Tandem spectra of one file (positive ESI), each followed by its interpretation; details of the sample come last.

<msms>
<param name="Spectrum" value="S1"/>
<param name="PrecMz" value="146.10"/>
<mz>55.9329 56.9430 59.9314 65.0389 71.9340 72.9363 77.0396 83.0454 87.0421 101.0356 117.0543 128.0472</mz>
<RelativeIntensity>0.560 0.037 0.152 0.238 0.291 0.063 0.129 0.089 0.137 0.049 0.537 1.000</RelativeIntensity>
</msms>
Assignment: Likely inorganic or metal-containing ion. This scan alone may not settle the call. Confidence 0.78. Retention 2.2 min.

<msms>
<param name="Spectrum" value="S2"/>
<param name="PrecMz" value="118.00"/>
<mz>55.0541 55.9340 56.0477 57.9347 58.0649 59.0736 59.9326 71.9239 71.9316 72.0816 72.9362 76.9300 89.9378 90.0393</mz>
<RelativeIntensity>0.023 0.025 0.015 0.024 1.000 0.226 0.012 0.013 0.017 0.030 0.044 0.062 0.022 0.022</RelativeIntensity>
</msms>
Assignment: Likely inorganic or metal-containing ion. This scan alone may not settle the call. Confidence 0.78. Retention 2.2 min.

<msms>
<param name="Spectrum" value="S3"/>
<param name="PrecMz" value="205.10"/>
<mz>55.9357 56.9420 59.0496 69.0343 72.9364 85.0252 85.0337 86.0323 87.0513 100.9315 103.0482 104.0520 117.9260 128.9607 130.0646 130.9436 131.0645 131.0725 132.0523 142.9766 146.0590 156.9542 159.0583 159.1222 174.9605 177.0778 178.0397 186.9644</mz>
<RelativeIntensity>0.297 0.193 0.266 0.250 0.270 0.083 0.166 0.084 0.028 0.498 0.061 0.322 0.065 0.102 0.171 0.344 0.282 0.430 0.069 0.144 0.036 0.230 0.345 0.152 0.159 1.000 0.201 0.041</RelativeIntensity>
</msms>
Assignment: Likely inorganic or metal-containing ion. This scan alone may not settle the call. Confidence 0.78. Retention 2.2 min.

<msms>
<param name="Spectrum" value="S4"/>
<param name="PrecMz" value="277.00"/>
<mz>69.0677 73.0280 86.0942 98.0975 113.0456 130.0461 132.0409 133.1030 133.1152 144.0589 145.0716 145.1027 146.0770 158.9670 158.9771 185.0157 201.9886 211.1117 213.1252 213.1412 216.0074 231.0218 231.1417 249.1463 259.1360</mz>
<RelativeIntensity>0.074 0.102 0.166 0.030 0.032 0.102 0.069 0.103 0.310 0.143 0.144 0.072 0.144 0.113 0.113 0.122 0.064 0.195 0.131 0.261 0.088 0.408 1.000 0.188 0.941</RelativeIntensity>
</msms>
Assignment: Likely inorganic or metal-containing ion. This scan alone may not settle the call. Confidence 0.78. Retention 2.2 min.

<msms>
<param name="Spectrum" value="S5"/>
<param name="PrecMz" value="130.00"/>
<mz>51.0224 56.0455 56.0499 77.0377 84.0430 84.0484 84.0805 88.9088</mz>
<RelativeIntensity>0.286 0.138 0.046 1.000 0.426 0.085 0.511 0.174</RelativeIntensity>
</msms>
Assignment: Likely inorganic or metal-containing ion. This scan alone may not settle the call. Confidence 0.78. Retention 2.2 min.

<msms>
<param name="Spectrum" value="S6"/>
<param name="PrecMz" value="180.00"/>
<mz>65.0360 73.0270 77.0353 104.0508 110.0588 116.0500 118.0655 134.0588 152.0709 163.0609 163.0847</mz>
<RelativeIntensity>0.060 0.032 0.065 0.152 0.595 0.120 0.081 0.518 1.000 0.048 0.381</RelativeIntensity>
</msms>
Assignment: Likely inorganic or metal-containing ion. This scan alone may not settle the call. Confidence 0.78. Retention 2.2 min.

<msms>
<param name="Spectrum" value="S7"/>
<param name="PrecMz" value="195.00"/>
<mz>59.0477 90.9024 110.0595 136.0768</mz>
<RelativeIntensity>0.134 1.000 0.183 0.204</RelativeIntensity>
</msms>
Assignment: Likely inorganic or metal-containing ion. This scan alone may not settle the call. Confidence 0.78. Retention 2.2 min.

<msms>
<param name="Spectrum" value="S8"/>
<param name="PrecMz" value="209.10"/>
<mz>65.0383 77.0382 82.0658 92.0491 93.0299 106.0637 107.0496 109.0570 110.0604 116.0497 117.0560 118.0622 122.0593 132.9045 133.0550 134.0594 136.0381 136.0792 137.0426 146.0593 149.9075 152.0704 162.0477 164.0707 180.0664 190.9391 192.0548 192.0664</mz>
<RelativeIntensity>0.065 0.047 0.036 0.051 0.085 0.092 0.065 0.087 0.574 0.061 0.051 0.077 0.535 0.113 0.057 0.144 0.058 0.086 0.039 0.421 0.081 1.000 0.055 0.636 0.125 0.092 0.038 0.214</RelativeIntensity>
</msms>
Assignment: Likely inorganic or metal-containing ion. This scan alone may not settle the call. Confidence 0.78. Retention 2.2 min.

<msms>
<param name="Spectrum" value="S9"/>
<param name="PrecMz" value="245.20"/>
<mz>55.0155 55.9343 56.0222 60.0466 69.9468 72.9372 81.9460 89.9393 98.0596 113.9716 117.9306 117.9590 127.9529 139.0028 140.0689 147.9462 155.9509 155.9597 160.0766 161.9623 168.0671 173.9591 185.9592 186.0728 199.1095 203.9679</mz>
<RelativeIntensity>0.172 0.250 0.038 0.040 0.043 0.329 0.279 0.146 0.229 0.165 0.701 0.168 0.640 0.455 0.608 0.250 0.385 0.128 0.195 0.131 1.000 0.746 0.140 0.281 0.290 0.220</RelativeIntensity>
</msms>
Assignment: Likely inorganic or metal-containing ion. This scan alone may not settle the call. Confidence 0.78. Retention 2.2 min.

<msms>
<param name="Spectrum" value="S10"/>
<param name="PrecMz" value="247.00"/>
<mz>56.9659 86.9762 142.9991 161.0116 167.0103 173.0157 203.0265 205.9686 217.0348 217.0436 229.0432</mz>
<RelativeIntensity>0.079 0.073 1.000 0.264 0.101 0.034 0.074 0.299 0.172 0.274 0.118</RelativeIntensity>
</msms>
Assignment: Likely inorganic or metal-containing ion. This scan alone may not settle the call. Confidence 0.78. Retention 2.2 min.

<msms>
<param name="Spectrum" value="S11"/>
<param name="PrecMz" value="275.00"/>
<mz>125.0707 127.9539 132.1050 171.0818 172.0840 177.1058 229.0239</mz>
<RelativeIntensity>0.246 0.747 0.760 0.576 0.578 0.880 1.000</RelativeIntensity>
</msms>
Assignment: Likely inorganic or metal-containing ion. This scan alone may not settle the call. Confidence 0.78. Retention 2.2 min.

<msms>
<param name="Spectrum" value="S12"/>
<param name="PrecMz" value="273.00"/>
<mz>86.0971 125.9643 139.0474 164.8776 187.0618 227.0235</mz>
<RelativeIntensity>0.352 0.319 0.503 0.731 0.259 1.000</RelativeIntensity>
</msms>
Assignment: Likely inorganic or metal-containing ion. This scan alone may not settle the call. Confidence 0.78. Retention 2.2 min.

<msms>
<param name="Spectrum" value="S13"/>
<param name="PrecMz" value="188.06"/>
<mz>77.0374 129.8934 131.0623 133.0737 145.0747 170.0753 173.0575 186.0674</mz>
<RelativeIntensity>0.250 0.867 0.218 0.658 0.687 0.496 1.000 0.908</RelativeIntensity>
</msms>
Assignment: Likely inorganic or metal-containing ion. This scan alone may not settle the call. Confidence 0.78. Retention 2.2 min.

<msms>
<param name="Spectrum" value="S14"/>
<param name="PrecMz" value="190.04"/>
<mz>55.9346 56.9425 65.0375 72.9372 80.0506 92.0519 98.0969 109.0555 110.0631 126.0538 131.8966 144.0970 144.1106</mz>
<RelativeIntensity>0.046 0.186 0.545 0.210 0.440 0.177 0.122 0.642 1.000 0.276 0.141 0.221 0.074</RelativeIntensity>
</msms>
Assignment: Likely inorganic or metal-containing ion. This scan alone may not settle the call. Confidence 0.78. Retention 2.2 min.

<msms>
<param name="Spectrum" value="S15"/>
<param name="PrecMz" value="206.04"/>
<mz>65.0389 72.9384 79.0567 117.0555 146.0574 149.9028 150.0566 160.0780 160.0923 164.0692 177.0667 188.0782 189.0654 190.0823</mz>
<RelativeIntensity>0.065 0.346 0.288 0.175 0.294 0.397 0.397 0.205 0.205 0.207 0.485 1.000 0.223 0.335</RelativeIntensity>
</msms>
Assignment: Likely inorganic or metal-containing ion. This scan alone may not settle the call. Confidence 0.78. Retention 2.2 min.

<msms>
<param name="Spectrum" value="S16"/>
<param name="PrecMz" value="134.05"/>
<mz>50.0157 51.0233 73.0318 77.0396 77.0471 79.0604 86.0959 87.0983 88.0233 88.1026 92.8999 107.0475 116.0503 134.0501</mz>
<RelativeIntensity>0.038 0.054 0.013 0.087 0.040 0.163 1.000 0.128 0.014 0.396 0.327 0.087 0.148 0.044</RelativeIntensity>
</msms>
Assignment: Likely inorganic or metal-containing ion. This scan alone may not settle the call. Confidence 0.78. Retention 2.2 min.

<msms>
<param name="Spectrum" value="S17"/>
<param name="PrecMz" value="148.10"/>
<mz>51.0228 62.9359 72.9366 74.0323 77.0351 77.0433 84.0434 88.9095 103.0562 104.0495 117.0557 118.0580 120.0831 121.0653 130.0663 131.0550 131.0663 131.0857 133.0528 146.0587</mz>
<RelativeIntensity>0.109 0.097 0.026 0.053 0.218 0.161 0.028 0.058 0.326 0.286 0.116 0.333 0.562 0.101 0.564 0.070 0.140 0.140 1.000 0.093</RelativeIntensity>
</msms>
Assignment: Likely inorganic or metal-containing ion. This scan alone may not settle the call. Confidence 0.78. Retention 2.2 min.

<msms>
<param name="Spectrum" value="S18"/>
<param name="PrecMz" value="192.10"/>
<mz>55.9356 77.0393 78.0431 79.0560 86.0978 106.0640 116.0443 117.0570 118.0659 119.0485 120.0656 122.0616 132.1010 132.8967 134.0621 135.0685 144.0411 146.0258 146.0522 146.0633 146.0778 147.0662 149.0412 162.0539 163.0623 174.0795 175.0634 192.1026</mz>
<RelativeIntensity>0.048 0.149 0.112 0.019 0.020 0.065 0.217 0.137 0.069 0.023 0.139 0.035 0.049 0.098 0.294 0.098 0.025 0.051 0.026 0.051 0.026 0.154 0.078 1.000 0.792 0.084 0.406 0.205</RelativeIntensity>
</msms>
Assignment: By mass alone: 147.0662 C7H7N4+. Retention 2.2 min.

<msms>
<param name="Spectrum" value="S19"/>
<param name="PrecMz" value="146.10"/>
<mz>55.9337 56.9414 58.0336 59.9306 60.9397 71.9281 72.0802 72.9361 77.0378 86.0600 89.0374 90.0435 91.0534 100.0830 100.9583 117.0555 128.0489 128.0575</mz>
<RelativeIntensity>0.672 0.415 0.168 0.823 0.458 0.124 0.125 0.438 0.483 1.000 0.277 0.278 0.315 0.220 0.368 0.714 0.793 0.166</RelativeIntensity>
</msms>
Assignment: Likely inorganic or metal-containing ion. This scan alone may not settle the call. Confidence 0.78. Retention 2.2 min.

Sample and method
Organism: Mus musculus
Acquired on: ABI Sciex 5600 TripleTOF
Study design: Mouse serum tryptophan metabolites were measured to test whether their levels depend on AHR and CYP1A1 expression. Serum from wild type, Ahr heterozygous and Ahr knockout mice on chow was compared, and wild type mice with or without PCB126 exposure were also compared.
Material: serum
Genotype: wild type
Treatment: none (chow diet)
Run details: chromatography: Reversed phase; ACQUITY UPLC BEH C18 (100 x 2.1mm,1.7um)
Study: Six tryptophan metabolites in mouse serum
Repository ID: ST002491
